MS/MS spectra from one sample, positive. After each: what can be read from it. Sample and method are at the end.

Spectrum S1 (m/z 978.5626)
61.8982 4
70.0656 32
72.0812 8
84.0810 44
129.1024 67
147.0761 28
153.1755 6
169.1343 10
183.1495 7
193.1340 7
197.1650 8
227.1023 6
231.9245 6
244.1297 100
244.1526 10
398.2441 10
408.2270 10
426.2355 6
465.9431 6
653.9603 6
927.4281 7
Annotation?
Small ions: 169.1343 C9H17N2O+, 147.0761 C5H11N2O3+, 129.1024 C6H13N2O+, 84.0810 C5H10N+, 72.0812 C4H10N+, 70.0656 C4H8N+. Observed at 3.0 min.

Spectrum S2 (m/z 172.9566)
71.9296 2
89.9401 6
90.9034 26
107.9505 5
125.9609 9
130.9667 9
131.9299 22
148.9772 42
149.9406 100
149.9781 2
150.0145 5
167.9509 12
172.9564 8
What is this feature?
Reads as inorganic or metal-containing ion. Observed at 3.0 min.

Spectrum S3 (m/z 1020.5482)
70.0655 38 C4H8N+
72.0811 6 C4H10N+
83.0605 4 C4H7N2+
84.0445 4
86.0966 18 C5H12N+
101.0713 3
110.0714 100 C5H8N3+
115.0864 15 C5H11N2O+
155.0930 39 C6H11N4O+
186.0879 7 C7H12N3O3+
198.1236 7 C9H16N3O2+
221.1043 8 C10H13N4O2+
226.1186 25 C10H16N3O3+
248.1157 7
249.0986 28 C11H13N4O3+
260.1150 5 C12H14N5O2+
266.1256 28 C11H16N5O3+
282.1413 3
287.1245 4
288.1096 15 C13H14N5O3+
299.1715 7
305.1370 13 C13H17N6O3+
323.1466 14
355.1624 11
408.2360 12
436.2320 10
472.8486 4
668.9115 4
What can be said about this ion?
Ion C45H74N13O14+, likely [M+H]+ of C45H73N13O14; structure open. Observed at 3.0 min.

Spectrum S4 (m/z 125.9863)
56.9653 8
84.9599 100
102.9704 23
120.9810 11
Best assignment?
Likely calcium adduct ion: CaC3H4NO2+. Observed at 3.0 min.

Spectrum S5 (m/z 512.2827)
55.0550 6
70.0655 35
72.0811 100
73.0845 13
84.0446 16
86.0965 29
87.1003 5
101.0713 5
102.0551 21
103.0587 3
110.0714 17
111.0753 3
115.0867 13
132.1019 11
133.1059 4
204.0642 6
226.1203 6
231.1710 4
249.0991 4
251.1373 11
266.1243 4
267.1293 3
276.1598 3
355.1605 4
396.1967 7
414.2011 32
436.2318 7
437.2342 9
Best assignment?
Small ions: 132.1019 C6H14NO2+, 115.0867 C5H11N2O+, 110.0714 C5H8N3+, 102.0551 C4H8NO2+, 101.0713 C4H9N2O+, 86.0965 C5H12N+, 84.0446 C4H6NO+, 72.0811 C4H10N+, 70.0655 C4H8N+. Observed at 3.0 min.

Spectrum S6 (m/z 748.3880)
70.0655 55 C4H8N+
72.0812 55 C4H10N+
84.0448 6 C4H6NO+
86.0970 8 C5H12N+
91.8695 3
107.0496 4
115.1024 3
136.0759 100 C8H10NO+
169.1338 85 C9H17N2O+
170.1378 4
181.0613 5 C8H9N2O3+
181.0974 45 C9H13N2O2+
197.1286 64 C10H17N2O2+
198.1326 4
209.0928 8 C10H13N2O3+
231.1706 25 C11H23N2O3+
240.1005 3
241.0836 7 C11H9N6O+
258.0784 4 C15H8N5+
258.1094 7
275.1040 13
280.1677 9
292.1303 35
293.1352 4
328.2239 81
329.2283 7
421.1756 17 C24H25N2O5+
457.2664 10
What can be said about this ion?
Tentatively CC(C)CC(NC(=O)C(NC(=O)C1CCCN1C(=O)C(CCC(=O)O)NC(=O)C(CCC(N)=O)NC(=O)C(N)Cc1ccc(O)cc1)C(C)C)C(=O)O or a related isomer (C35H53N7O11, [M+H]+). Observed at 3.1 min.
Possible structures for C35H53N7O11 [M+H]+ (probability): CC(C)CC(NC(=O)C(NC(=O)C1CCCN1C(=O)C(CCC(=O)O)NC(=O)C(CCC(N)=O)NC(=O)C(N)Cc1ccc(O)cc1)C(C)C)C(=O)O (0.54); other (0.46)

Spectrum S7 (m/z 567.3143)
70.0655 100 C4H8N+
72.0812 14 C4H10N+
84.0446 9 C4H6NO+
86.0966 19 C5H12N+
101.0711 11 C4H9N2O+
115.0866 6 C5H11N2O+
127.0868 3
140.1440 3
141.1025 3
169.0975 3
169.1338 62 C9H17N2O+
183.1492 4
186.1239 13 C8H16N3O2+
197.1285 21 C10H17N2O2+
198.1243 3
211.1447 4
214.1190 3
226.1189 14 C10H16N3O3+
241.0822 3
258.1098 3
284.1249 4
328.2230 15 C16H30N3O4+
338.1357 11 C15H20N3O6+
355.1620 9 C15H23N4O6+
409.2072 6 C19H29N4O6+ (loss of C7H14N2O2)
437.2035 3
468.2426 6
539.3212 3
What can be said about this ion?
Tentative composition C26H43N6O8+. Observed at 3.1 min.

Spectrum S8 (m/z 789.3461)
63.0904 3
70.0655 65 C4H8N+
113.0856 3
120.0809 90 C8H10N+
136.0759 44 C8H10NO+
140.8180 3
207.1131 57 C11H15N2O2+
235.1081 48 C12H15N2O3+
245.1135 100 C10H17N2O5+
246.1175 6
283.1454 10 C17H19N2O2+
337.1537 7
382.1783 29
408.1799 8
727.5823 4
What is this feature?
[M+H]+ of C40H48N6O11; probably CC(N)C(=O)NC(Cc1ccc(O)cc1)C(=O)NC(Cc1ccccc1)C(=O)NC(Cc1ccc(O)cc1)C(=O)N1CCCC1C(=O)NC(CCC(=O)O)C(=O)O or a near isomer. Observed at 3.1 min.
Possible structures for C40H48N6O11 [M+H]+ (probability): CC(N)C(=O)NC(Cc1ccc(O)cc1)C(=O)NC(Cc1ccccc1)C(=O)NC(Cc1ccc(O)cc1)C(=O)N1CCCC1C(=O)NC(CCC(=O)O)C(=O)O (0.76); other (0.24)

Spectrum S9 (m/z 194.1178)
58.0657 17 C3H8N+ (loss of C8H8O2)
84.9599 2
89.0600 1
91.8649 1
107.0492 3 C7H7O+ (loss of C4H9NO)
109.9590 2
135.0442 55 C8H7O2+ (loss of C3H9N)
136.0475 3
194.1178 100 precursor
Best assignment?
Ion C11H16NO2+, likely [M]+ of C11H16NO2; structure open. Observed at 3.1 min.
Possible structures for C11H16NO2 [M]+ (probability): (4-carboxyphenyl)methyl-trimethylazanium, C[N+](C)(C)Cc1ccc(C(=O)O)cc1 (0.55); (3-carboxyphenyl)methyl-trimethylazanium, C[N+](C)(C)Cc1cccc(C(=O)O)c1 (0.06); other (0.39)

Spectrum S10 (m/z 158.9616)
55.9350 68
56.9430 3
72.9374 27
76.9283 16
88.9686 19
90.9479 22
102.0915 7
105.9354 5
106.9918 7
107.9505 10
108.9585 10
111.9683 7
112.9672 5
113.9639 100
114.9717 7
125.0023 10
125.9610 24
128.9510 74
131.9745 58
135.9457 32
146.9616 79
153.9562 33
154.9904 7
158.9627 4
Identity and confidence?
Reads as inorganic or metal-containing ion. Observed at 3.1 min.

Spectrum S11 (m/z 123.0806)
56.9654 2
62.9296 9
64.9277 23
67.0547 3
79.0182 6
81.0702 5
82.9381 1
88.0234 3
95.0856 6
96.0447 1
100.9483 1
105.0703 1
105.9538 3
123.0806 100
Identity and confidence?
Ion C8H11O+, likely [M+H]+ of C8H10O; structure open. Observed at 3.1 min.

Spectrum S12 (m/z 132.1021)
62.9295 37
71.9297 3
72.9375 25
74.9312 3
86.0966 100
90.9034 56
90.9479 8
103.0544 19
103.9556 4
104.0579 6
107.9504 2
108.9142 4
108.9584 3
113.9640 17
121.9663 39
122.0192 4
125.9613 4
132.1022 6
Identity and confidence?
Ion C6H14NO2+, likely [M+H]+ of C6H13NO2; structure open. Some main peaks are unassigned, so the spectrum may be mixed. Observed at 3.2 min.

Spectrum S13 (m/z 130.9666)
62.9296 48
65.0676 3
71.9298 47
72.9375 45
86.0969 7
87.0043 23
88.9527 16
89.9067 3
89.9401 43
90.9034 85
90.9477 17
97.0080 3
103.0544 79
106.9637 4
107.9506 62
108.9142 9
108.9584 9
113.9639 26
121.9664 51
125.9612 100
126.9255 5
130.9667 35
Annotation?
Reads as inorganic or metal-containing ion. Observed at 3.2 min.

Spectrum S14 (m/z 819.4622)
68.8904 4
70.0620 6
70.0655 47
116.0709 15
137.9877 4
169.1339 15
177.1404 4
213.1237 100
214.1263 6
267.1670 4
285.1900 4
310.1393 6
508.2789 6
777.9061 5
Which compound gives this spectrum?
Small ions: 169.1339 C9H17N2O+, 116.0709 C5H10NO2+, 70.0655 C4H8N+. Observed at 3.2 min.

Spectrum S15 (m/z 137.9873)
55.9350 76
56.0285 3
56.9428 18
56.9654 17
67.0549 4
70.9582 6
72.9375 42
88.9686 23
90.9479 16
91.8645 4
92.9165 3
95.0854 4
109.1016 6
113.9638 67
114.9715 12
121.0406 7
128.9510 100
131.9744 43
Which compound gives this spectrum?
Reads as inorganic or metal-containing ion. Observed at 3.2 min.

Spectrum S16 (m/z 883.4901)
70.0656 100 C4H8N+
72.0812 14 C4H10N+
84.0448 8 C4H6NO+
86.0968 16 C5H12N+
101.0713 10 C4H9N2O+
115.0865 37 C5H11N2O+
117.1381 6 C6H17N2+
120.9790 7
132.1022 9 C6H14NO2+
168.0779 9 C7H10N3O2+
186.0879 12 C7H12N3O3+
198.1244 17 C9H16N3O2+
209.0919 7 C10H13N2O3+
226.1188 62 C10H16N3O3+
232.1013 7
275.1057 7
326.4004 7
355.1620 38
What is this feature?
Tentative composition C39H67N10O13+. Observed at 3.2 min.

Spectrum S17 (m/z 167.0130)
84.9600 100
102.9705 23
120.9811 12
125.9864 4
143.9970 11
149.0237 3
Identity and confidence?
Reads as inorganic or metal-containing ion. Observed at 3.4 min.

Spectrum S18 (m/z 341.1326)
80.0736 6
80.9479 6
82.8853 5
82.9452 6
110.0984 5
113.8610 5
163.0326 16 C8H7N2S+ (loss of C11H14O2)
164.0410 26 C8H8N2S+•
165.0483 25 C8H9N2S+ (loss of C11H12O2)
182.0767 7
323.1219 100 C19H19N2OS+ (loss of H2O)
324.1260 6
341.1318 19 precursor
Best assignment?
Tentative composition C19H21N2O2S+. Observed at 3.4 min.

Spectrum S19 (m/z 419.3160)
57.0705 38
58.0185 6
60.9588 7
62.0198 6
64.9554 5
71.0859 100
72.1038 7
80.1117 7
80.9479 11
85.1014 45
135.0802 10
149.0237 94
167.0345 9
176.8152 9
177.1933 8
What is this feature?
Candidate ion formulas, none certain: C26H43O4+ (61% of fragment height). The first would be C26H42O4 as [M+H]+. Under C26H43O4+: fragments: 167.0345 C8H7O4+, 149.0237 C8H5O3+, 135.0802 C9H11O+, 85.1014 C6H13+, 71.0859 C5H11+, 57.0705 C4H9+. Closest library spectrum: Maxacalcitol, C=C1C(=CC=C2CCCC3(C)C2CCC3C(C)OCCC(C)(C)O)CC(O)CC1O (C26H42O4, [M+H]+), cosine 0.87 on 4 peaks; too weak to name it. Observed at 3.4 min.

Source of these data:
Instrument: Q Exactive
Run type: medium control
Title: Cheese culture extracts 20190516
